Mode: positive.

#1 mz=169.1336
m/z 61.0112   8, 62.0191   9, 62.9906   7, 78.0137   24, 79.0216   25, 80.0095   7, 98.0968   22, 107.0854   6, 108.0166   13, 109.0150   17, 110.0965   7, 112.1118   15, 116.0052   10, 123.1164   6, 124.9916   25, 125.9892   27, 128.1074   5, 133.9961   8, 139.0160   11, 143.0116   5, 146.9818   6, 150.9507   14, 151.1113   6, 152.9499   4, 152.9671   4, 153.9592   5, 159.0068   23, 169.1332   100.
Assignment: Fragments with one fitting formula: 112.1118 C7H14N+, 110.0965 C7H12N+, 107.0854 C8H11+, 98.0968 C6H12N+. Formula: undetermined. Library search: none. Retention time: 159 s.

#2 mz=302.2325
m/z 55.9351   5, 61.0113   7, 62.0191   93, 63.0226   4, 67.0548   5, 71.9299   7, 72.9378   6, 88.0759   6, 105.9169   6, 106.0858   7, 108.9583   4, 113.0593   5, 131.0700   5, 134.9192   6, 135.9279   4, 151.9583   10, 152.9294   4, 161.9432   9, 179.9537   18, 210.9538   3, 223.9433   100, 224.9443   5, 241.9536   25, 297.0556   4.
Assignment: Fragments with one fitting formula: 106.0858 C4H12NO2+, 88.0759 C4H10NO+. Formula: undetermined. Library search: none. Retention time: 237 s.

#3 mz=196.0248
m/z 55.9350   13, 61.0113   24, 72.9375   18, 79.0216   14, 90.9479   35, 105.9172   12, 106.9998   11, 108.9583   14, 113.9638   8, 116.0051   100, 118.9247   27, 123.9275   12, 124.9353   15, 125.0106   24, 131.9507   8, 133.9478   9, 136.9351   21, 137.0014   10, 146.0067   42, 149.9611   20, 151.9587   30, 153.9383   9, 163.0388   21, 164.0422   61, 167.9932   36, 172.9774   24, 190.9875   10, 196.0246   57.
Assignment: Reads as inorganic or metal-containing ion. Confidence 0.80. Retention time: 238 s.

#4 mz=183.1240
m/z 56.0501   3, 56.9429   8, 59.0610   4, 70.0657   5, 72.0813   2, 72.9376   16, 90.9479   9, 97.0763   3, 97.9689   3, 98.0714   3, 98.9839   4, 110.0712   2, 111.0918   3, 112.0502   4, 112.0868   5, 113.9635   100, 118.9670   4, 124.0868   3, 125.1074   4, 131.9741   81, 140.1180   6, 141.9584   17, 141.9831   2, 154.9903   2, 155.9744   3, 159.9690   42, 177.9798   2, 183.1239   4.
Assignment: Likely formula C8H14N4O ([M+H]+, ion C8H15N4O+). Much of the strong signal is not assigned to this ion. Retention time: 397 s.

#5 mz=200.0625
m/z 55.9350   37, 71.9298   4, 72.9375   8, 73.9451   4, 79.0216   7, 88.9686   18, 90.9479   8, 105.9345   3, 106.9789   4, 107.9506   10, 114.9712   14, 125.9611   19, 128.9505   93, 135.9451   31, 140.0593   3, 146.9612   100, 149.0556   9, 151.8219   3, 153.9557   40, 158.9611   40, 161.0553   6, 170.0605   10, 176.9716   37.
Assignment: Reads as inorganic or metal-containing ion. Confidence 0.80. Retention time: 160 s.

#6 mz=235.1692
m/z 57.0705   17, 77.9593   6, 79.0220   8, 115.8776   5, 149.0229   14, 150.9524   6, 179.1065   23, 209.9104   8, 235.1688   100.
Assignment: Likely formula C15H22O2 ([M+H]+, ion C15H23O2+). Retention time: 264 s.

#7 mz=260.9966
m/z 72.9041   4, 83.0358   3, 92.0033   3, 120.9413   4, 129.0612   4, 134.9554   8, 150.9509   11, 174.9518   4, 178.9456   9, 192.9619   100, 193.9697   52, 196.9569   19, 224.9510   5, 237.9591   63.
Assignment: Reads as inorganic or metal-containing ion. Confidence 0.80. Retention time: 349 s.

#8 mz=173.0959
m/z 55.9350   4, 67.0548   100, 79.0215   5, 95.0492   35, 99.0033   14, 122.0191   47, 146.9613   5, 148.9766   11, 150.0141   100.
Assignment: Tentative composition C12H13O+. Much of the strong signal is not assigned to this ion. Retention time: 192 s.

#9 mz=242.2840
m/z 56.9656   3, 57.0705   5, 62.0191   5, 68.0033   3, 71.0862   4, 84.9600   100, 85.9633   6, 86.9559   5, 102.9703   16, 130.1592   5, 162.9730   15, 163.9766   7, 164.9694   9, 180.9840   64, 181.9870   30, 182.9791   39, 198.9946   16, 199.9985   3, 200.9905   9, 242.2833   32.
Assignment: Composition C16H36N+; not identified further. Much of the strong signal is not assigned to this ion. Retention time: 211 s.

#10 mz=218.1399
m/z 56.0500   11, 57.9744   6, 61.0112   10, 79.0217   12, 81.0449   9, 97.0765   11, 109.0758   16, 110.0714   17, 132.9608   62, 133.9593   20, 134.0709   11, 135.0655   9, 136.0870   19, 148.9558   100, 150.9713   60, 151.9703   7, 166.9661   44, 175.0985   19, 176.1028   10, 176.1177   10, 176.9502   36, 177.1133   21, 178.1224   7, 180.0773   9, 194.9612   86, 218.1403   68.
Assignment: Fragments with one fitting formula: 109.0758 C6H9N2+, 97.0765 C5H9N2+, 81.0449 C4H5N2+, 56.0500 C3H6N+. Formula: undetermined. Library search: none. Retention time: 406 s.

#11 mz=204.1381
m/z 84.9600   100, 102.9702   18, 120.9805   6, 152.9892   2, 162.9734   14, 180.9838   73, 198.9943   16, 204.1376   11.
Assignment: Reads as inorganic or metal-containing ion. Confidence 0.80. Retention time: 263 s.

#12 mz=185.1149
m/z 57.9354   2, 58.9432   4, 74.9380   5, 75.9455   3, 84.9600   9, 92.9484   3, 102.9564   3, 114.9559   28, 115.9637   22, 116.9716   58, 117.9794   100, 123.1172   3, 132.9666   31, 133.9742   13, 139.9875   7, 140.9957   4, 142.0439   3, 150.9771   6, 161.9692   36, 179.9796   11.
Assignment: Reads as inorganic or metal-containing ion. Confidence 0.80. Retention time: 250 s.

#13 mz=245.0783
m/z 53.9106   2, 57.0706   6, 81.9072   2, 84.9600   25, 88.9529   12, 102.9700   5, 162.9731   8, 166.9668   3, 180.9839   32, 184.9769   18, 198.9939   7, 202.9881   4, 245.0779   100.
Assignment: Composition C12H14NaO4+; not identified further. Another ion of the same compound would help confirm this. Retention time: 196 s.

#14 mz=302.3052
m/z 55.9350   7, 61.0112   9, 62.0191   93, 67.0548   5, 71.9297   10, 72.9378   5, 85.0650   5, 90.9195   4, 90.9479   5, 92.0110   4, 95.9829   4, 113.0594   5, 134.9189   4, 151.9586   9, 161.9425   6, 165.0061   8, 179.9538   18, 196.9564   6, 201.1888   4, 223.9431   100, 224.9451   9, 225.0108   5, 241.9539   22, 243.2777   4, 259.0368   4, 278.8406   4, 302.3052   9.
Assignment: Composition C18H40NO2+; not identified further. Much of the strong signal is not assigned to this ion. Retention time: 241 s.

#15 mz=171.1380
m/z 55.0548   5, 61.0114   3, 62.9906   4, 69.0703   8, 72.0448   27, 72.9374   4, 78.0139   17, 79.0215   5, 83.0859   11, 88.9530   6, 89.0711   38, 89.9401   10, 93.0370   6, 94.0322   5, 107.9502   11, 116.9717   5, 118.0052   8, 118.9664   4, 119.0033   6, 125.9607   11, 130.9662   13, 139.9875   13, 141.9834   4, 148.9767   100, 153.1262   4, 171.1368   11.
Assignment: Tentative composition C10H19O2+. The call may need more than this one scan. Much of the strong signal is not assigned to this ion. Retention time: 221 s.

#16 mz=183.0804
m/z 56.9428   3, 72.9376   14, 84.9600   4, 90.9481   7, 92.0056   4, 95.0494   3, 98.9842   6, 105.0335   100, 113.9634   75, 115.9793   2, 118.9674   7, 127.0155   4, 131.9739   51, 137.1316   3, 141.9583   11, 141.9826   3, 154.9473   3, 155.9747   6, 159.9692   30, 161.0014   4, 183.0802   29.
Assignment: [M+H]+ of C13H10O, probably Benzophenone, O=C(c1ccccc1)c1ccccc1. Much of the strong signal is not assigned to this ion. Retention time: 216 s.

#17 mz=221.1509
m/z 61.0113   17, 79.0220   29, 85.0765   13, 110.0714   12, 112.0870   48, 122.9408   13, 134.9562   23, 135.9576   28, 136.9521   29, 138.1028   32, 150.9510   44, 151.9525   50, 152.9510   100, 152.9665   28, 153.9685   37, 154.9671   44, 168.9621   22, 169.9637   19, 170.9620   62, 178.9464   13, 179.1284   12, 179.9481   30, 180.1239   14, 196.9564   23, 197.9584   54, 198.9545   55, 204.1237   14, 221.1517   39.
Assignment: Tentative composition C10H17N6+. Much of the strong signal is not assigned to this ion. Retention time: 405 s.

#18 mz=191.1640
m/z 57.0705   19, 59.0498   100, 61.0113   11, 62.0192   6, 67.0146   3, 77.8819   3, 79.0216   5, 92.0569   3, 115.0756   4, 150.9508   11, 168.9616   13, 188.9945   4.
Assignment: Likely formula C10H22O3 ([M+H]+, ion C10H23O3+). Confidence 0.81. Retention time: 155 s.
Peak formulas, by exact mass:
57.0705: C4H9+
59.0498: C3H7O+

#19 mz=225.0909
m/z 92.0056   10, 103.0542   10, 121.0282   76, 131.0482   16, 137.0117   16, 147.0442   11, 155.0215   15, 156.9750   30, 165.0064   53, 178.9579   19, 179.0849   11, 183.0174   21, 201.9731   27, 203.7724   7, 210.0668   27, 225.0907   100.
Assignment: Likely formula C15H12O2 ([M+H]+, ion C15H13O2+). Retention time: 314 s.

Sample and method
Instrument: LTQ Orbitrap
Preparation in this study: Purified compounds analysed on an LTQ Orbitrap in positive mode.
Study design: A library of purified natural compounds of plant origin from a pharmaceutical natural products collection, run as standards for MS/MS spectral library building. No experimental comparison is designed.
Material: purified plant natural compounds
Run type: standard
Method: LTQ Orbitrap, positive mode
Data set: MSMS-Chooser-[PF077-STDS-01]
